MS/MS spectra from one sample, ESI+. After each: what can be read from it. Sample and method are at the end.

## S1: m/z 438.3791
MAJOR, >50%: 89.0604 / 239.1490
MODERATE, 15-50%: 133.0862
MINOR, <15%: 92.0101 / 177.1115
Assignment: Likely formula C23H48O6 ([M+NH4]+, ion C23H52NO6+). Estimated probability 0.88. It comes off at 8.3 min.
Chance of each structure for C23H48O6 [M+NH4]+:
2-[2-[2-[2-(2-tridecoxyethoxy)ethoxy]ethoxy]ethoxy]ethanol, CCCCCCCCCCCCCOCCOCCOCCOCCOCCO 0.13
CCCCCCCCCCCC(C)OCCOCCOCCOCCOCCO (in silico) 0.08
CCCCCCCC(CCCCC)OCCOCCOCCOCCOCCO 0.03
not listed 0.76
Peaks:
239.1490 C10H23O6+

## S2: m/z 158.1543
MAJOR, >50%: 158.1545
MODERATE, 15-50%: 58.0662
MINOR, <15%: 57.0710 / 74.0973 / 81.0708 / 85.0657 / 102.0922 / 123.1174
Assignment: Likely 2,2,6,6-Tetramethyl-4-piperidinol, CC1(C)CC(O)CC(C)(C)N1 (C9H19NO, [M+H]+). Estimated probability 0.77. It comes off at 8.4 min.
Chance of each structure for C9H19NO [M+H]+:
2,2,6,6-Tetramethyl-4-piperidinol, CC1(C)CC(O)CC(C)(C)N1 0.77
not listed 0.23
Peaks:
57.0710 C4H9+
58.0662 C3H8N+
74.0973 C4H12N+ (loss of C5H8O)
81.0708 C6H9+ (loss of C3H11NO)
85.0657 C5H9O+ (loss of C4H11N)
102.0922 C5H12NO+ (loss of C4H8)
123.1174 C9H15+ (loss of H2O + NH3)
158.1545 precursor

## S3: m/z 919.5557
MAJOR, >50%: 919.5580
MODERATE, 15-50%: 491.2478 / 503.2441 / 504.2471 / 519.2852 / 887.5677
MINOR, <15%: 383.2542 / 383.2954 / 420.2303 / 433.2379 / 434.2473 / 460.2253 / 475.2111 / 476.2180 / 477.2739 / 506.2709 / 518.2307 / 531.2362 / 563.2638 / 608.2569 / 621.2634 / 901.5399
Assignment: Ion formula probably C55H75N4O8+. A better scan would help confirm this. Estimated probability 0.71. It comes off at 8.5 min.
Peaks:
383.2542 C20H35N2O5+
383.2954 C26H39O2+
420.2303 C25H30N3O3+
460.2253 C27H30N3O4+
476.2180 C27H30N3O5+
506.2709 C34H36NO3+
518.2307 C29H32N3O6+
531.2362 C30H33N3O6+•
563.2638 C33H39O8+
621.2634 C37H37N2O7+
919.5580 precursor

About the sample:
Source: Antidesma acidum
MS platform: Q Exactive
Preparation in this study: Leaves extracted with 100% ethyl acetate, C18 solid phase extraction, reverse phase C18 LC-MS on Q Exactive, positive electrospray ionization.
Method: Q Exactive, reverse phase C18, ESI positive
Material: leaves
Extract: ethyl acetate (100%)
Data set: sdiv ecometabolomics toydataset
